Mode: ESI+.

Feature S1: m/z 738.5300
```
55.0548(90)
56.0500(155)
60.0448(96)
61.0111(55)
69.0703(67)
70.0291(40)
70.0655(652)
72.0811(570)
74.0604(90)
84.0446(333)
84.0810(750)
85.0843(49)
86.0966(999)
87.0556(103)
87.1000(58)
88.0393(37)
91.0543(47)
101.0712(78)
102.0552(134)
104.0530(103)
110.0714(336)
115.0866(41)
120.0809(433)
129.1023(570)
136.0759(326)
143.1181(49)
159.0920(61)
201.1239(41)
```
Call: Small ions: 159.0920 C10H11N2+, 136.0759 C8H10NO+, 129.1023 C6H13N2O+, 120.0809 C8H10N+, 110.0714 C5H8N3+, 102.0552 C4H8NO2+, 101.0712 C4H9N2O+, 87.0556 C3H7N2O+, 86.0966 C5H12N+, 84.0810 C5H10N+, 84.0446 C4H6NO+, 74.0604 C3H8NO+, 72.0811 C4H10N+, 70.0655 C4H8N+, 69.0703 C5H9+, 60.0448 C2H6NO+, 56.0500 C3H6N+, 55.0548 C4H7+. No formula scored well. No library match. Observed at 4.5 min.

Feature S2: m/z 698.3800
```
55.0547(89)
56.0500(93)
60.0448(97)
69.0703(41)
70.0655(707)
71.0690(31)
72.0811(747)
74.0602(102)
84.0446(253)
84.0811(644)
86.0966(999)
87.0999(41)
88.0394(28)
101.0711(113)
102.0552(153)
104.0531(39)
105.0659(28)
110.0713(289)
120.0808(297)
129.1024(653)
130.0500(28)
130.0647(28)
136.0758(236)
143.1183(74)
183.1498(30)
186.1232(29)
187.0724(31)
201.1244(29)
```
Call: Small ions: 143.1183 C7H15N2O+, 136.0758 C8H10NO+, 129.1024 C6H13N2O+, 120.0808 C8H10N+, 110.0713 C5H8N3+, 102.0552 C4H8NO2+, 101.0711 C4H9N2O+, 86.0966 C5H12N+, 84.0811 C5H10N+, 84.0446 C4H6NO+, 74.0602 C3H8NO+, 72.0811 C4H10N+, 70.0655 C4H8N+, 60.0448 C2H6NO+, 56.0500 C3H6N+, 55.0547 C4H7+. Formula candidates: C41H52N3O7+ (score 0.08, explains 94%). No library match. Observed at 3.9 min.

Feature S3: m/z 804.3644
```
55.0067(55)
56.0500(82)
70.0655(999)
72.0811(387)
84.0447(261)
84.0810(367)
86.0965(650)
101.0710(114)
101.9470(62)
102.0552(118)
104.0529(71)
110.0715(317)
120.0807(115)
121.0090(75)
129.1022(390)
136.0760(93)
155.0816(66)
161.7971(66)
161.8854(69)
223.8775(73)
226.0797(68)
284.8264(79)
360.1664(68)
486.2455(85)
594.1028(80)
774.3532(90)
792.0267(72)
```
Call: Small ions: 155.0816 C7H11N2O2+, 136.0760 C8H10NO+, 129.1022 C6H13N2O+, 120.0807 C8H10N+, 110.0715 C5H8N3+, 102.0552 C4H8NO2+, 101.0710 C4H9N2O+, 86.0965 C5H12N+, 84.0810 C5H10N+, 84.0447 C4H6NO+, 72.0811 C4H10N+, 70.0655 C4H8N+, 56.0500 C3H6N+. No formula scored well. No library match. Observed at 3.2 min.

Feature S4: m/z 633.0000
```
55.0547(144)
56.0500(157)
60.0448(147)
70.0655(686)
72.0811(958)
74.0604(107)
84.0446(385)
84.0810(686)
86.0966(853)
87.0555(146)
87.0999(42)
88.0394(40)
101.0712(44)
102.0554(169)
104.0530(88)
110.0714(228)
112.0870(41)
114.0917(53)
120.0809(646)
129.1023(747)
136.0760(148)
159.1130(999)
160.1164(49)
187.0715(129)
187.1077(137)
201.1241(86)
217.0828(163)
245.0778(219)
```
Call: Small ions: 159.1130 C7H15N2O2+, 136.0760 C8H10NO+, 129.1023 C6H13N2O+, 120.0809 C8H10N+, 114.0917 C6H12NO+, 110.0714 C5H8N3+, 102.0554 C4H8NO2+, 87.0555 C3H7N2O+, 86.0966 C5H12N+, 84.0810 C5H10N+, 84.0446 C4H6NO+, 74.0604 C3H8NO+, 72.0811 C4H10N+, 70.0655 C4H8N+, 60.0448 C2H6NO+, 56.0500 C3H6N+, 55.0547 C4H7+. No formula scored well. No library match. Observed at 4.2 min.

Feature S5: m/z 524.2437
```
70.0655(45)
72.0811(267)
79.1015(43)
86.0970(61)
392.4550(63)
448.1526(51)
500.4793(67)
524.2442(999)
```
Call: Small ions: 86.0970 C5H12N+, 72.0811 C4H10N+, 70.0655 C4H8N+. Formula candidates: C33H34NO5+ (score 0.28, explains 51%). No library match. Observed at 1.4 min.

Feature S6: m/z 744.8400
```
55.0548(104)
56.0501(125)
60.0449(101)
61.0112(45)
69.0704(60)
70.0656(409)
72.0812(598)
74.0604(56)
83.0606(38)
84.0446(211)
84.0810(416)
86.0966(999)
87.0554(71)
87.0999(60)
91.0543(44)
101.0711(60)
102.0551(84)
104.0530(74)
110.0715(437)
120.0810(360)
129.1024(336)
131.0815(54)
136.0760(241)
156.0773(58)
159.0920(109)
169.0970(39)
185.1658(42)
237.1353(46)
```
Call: Small ions: 159.0920 C10H11N2+, 156.0773 C6H10N3O2+, 136.0760 C8H10NO+, 131.0815 C5H11N2O2+, 129.1024 C6H13N2O+, 120.0810 C8H10N+, 110.0715 C5H8N3+, 102.0551 C4H8NO2+, 101.0711 C4H9N2O+, 87.0554 C3H7N2O+, 86.0966 C5H12N+, 84.0810 C5H10N+, 84.0446 C4H6NO+, 74.0604 C3H8NO+, 72.0812 C4H10N+, 70.0656 C4H8N+, 69.0704 C5H9+, 60.0449 C2H6NO+, 56.0501 C3H6N+, 55.0548 C4H7+. No formula scored well. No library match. Observed at 4.8 min.

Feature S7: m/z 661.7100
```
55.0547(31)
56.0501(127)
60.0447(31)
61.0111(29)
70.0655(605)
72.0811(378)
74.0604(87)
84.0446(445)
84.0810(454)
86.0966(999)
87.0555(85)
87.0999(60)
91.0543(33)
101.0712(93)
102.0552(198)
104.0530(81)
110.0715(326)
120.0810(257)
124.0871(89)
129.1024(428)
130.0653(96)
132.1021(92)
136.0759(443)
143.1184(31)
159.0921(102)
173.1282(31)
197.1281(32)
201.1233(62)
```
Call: Small ions: 159.0921 C10H11N2+, 136.0759 C8H10NO+, 132.1021 C6H14NO2+, 130.0653 C9H8N+, 129.1024 C6H13N2O+, 124.0871 C6H10N3+, 120.0810 C8H10N+, 110.0715 C5H8N3+, 102.0552 C4H8NO2+, 101.0712 C4H9N2O+, 87.0555 C3H7N2O+, 86.0966 C5H12N+, 84.0810 C5H10N+, 84.0446 C4H6NO+, 74.0604 C3H8NO+, 72.0811 C4H10N+, 70.0655 C4H8N+, 56.0501 C3H6N+. No formula scored well. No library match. Observed at 4.3 min.

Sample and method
Source: Mus musculus
MS platform: Q Exactive
Extract: methanol-water (1:1)
Method: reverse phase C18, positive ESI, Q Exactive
Data set: ABX 3D Mouse Plates 1-16
